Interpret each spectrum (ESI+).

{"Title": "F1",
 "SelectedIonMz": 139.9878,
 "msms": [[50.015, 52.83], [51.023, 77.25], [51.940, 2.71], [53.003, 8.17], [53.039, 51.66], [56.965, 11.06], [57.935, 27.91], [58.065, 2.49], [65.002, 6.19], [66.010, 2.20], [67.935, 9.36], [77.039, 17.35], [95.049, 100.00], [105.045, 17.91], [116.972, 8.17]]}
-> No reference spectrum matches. No formula scored well. Retention 14.1 min.

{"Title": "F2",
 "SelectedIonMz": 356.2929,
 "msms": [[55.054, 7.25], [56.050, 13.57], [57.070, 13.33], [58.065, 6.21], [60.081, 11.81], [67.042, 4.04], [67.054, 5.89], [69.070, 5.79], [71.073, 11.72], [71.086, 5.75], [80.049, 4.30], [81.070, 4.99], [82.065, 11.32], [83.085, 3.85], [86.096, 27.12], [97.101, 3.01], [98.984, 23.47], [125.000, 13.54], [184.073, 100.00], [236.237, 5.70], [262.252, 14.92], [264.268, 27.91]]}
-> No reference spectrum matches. No formula scored well. Small ions: 86.096 C5H12N+, 82.065 C5H8N+, 71.086 C5H11+, 69.070 C5H9+, 67.054 C5H7+, 60.081 C3H10N+, 58.065 C3H8N+, 57.070 C4H9+, 56.050 C3H6N+, 55.054 C4H7+. Retention 13.9 min.

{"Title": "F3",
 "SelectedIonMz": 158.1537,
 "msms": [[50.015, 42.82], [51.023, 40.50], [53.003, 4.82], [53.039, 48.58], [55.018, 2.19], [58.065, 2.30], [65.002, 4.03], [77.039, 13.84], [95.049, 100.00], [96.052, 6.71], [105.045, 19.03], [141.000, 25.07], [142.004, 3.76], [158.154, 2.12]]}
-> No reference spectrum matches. No formula scored well. Retention 14.1 min.

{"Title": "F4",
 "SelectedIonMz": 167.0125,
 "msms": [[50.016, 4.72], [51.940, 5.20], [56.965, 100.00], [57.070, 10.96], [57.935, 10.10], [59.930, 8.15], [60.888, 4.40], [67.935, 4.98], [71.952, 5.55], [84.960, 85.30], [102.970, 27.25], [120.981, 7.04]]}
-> Likely inorganic or metal-containing ion. Retention 14.0 min.

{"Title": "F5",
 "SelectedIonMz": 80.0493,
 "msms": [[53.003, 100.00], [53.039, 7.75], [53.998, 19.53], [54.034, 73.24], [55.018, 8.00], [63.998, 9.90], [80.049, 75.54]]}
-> Ion formula C5H6N+; adduct and structure open. Retention 14.1 min.

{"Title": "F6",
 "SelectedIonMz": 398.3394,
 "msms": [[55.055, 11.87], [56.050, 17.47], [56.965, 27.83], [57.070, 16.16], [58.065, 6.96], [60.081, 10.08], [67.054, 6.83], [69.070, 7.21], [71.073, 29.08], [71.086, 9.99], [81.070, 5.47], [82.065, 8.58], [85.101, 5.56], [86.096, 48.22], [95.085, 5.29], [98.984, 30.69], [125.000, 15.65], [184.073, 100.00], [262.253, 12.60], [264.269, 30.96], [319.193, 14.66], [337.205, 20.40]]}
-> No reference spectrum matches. No formula scored well. Small ions: 95.085 C7H11+, 86.096 C5H12N+, 85.101 C6H13+, 82.065 C5H8N+, 81.070 C6H9+, 71.086 C5H11+, 69.070 C5H9+, 67.054 C5H7+, 60.081 C3H10N+, 58.065 C3H8N+, 57.070 C4H9+, 56.050 C3H6N+, 55.055 C4H7+. Retention 13.9 min.

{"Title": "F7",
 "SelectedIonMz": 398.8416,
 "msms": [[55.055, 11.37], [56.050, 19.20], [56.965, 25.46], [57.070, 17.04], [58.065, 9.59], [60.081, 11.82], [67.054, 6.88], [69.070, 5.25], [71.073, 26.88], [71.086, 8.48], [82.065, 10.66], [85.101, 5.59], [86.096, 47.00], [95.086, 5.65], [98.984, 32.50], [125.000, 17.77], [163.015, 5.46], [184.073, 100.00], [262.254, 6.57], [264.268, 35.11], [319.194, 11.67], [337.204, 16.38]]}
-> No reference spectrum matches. No formula scored well. Small ions: 95.086 C7H11+, 86.096 C5H12N+, 85.101 C6H13+, 82.065 C5H8N+, 71.086 C5H11+, 69.070 C5H9+, 67.054 C5H7+, 60.081 C3H10N+, 58.065 C3H8N+, 57.070 C4H9+, 56.050 C3H6N+, 55.055 C4H7+. Retention 14.1 min.

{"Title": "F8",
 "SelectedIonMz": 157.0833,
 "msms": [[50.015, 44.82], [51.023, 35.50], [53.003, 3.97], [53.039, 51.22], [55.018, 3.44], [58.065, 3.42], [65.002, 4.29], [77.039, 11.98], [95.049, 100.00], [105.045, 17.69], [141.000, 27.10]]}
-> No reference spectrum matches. Tentative formulas, best first: C6H14NaO3+ (score 0.09, explains 79%). Retention 14.1 min.

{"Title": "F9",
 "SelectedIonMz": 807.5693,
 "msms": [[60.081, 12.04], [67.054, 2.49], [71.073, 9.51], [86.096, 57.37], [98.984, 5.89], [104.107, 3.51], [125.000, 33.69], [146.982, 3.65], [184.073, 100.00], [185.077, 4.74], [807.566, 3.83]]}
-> Probably PC 38:6, C46H80NO8P, as [M+H]+. What was isolated is the M+1 isotope of that ion. Retention 14.0 min.

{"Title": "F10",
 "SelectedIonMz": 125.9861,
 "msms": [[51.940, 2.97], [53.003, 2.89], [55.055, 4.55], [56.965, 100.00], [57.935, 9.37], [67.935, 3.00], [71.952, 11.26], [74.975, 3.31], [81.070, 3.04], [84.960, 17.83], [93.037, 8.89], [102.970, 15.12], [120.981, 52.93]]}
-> Likely inorganic or metal-containing ion. Retention 14.1 min.

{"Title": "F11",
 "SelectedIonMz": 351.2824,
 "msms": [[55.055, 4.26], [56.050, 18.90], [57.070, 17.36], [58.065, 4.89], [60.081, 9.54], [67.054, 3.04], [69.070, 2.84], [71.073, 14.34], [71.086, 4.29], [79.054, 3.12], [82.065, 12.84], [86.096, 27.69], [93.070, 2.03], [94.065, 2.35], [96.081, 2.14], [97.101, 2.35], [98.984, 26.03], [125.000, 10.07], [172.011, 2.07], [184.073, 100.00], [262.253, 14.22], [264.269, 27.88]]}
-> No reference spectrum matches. No formula scored well. Small ions: 86.096 C5H12N+, 82.065 C5H8N+, 60.081 C3H10N+, 57.070 C4H9+, 56.050 C3H6N+. Retention 14.0 min.

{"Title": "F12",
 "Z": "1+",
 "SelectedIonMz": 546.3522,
 "msms": [[55.018, 2.86], [56.050, 2.67], [60.081, 19.62, "C3H10N+"], [62.025, 2.85], [65.984, 2.69], [71.073, 15.22], [86.096, 32.06, "C5H12N+"], [91.922, 18.42], [91.928, 3.05], [98.985, 4.00], [104.107, 100.00, "C5H14NO+"], [134.974, 3.33], [146.982, 12.68, "C2H5NaO4P+"], [184.073, 7.34], [238.280, 3.19], [363.076, 3.74], [438.808, 4.04], [487.279, 28.27, "C23H45NaO7P+"], [546.352, 31.79, "C26H54NNaO7P+ (precursor)"]]}
-> Likely formula C26H54NO7P ([M+Na]+, ion C26H54NNaO7P+). Class: Glycerophospholipids. Retention 14.1 min.

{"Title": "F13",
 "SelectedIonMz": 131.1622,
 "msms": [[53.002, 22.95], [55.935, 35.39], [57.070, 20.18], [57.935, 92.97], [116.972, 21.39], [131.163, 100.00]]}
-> Likely inorganic or metal-containing ion. A better scan would help confirm this. Retention 13.9 min.

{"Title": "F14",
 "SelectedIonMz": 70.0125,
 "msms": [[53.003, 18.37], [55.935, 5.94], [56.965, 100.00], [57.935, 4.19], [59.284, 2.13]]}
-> Likely inorganic or metal-containing ion. Retention 14.1 min.

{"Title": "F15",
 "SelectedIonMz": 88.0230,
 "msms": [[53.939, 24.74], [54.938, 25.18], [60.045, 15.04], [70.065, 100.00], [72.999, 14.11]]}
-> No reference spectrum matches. No formula scored well. Retention 14.1 min.

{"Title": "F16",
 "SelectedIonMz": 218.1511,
 "msms": [[50.015, 57.18, "C4H2+•"], [51.023, 80.52, "C4H3+"], [52.027, 21.50], [53.003, 5.84, "C3HO+"], [53.039, 53.47, "C4H5+"], [54.042, 11.01], [57.070, 6.93, "C4H9+"], [91.924, 6.21], [95.049, 100.00, "C6H7O+"], [96.053, 23.22], [105.045, 10.24], [141.000, 23.43], [142.996, 10.42], [144.000, 11.29], [161.026, 8.97], [218.151, 34.03, "C12H21NNaO+ (precursor)"]]}
-> Likely formula C12H21NO ([M+Na]+, ion C12H21NNaO+). This ion alone may not settle the call. Retention 13.9 min.

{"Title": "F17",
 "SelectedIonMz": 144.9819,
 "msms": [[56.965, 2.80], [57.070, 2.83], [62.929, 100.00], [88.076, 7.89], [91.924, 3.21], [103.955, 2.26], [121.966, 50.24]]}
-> Likely inorganic or metal-containing ion. Retention 13.9 min.

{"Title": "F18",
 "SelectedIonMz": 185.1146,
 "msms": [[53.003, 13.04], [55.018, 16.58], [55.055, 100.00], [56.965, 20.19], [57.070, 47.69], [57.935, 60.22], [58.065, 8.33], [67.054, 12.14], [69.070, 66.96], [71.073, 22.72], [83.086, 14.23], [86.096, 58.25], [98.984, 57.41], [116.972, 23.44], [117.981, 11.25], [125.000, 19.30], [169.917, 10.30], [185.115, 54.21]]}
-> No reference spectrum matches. No formula scored well. Small ions: 57.070 C4H9+. Retention 14.0 min.

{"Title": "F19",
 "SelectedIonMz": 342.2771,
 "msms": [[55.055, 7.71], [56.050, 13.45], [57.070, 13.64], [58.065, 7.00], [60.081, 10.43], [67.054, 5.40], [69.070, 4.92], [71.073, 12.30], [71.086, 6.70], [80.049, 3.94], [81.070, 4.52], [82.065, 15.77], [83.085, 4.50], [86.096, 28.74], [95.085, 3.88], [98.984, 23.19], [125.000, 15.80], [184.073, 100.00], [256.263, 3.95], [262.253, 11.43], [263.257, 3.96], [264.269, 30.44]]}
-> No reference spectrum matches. No formula scored well. Small ions: 86.096 C5H12N+, 82.065 C5H8N+, 71.086 C5H11+, 67.054 C5H7+, 60.081 C3H10N+, 58.065 C3H8N+, 57.070 C4H9+, 56.050 C3H6N+, 55.055 C4H7+. Retention 13.9 min.

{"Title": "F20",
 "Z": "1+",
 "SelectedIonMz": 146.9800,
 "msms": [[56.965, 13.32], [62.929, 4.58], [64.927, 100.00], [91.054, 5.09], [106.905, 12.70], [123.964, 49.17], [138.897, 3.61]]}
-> Likely inorganic or metal-containing ion. Retention 14.0 min.

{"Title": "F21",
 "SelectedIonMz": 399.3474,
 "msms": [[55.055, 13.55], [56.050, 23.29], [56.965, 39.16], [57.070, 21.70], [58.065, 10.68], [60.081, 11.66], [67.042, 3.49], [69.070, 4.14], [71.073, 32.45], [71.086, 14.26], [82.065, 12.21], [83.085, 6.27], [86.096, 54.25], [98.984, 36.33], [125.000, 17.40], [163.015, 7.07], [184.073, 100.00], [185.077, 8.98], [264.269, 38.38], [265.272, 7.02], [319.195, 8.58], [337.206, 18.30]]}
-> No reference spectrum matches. No formula scored well. Small ions: 86.096 C5H12N+, 83.085 C6H11+, 82.065 C5H8N+, 71.086 C5H11+, 60.081 C3H10N+, 58.065 C3H8N+, 57.070 C4H9+, 56.050 C3H6N+, 55.055 C4H7+. Retention 14.1 min.

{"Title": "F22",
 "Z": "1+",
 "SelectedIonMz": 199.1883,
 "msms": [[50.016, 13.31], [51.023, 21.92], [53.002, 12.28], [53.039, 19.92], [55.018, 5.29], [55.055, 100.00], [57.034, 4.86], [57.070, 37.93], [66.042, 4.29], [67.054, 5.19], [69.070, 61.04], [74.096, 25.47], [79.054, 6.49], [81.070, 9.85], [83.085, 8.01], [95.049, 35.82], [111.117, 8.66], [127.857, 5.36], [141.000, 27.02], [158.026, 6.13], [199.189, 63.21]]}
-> Likely formula C12H23NO ([M+H]+, ion C12H24NO+). What was isolated is the M+1 isotope of that ion. Retention 14.0 min.

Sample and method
Source: Homo sapiens
Instrument: Q Exactive
Material: plasma
Clinical group: first episode psychosis
Title: Global and targeted metabolomics characterizes antipsychotic medications, amino acid signatures, and platelet-activating factor involvement in first-episode psychosis
Accession: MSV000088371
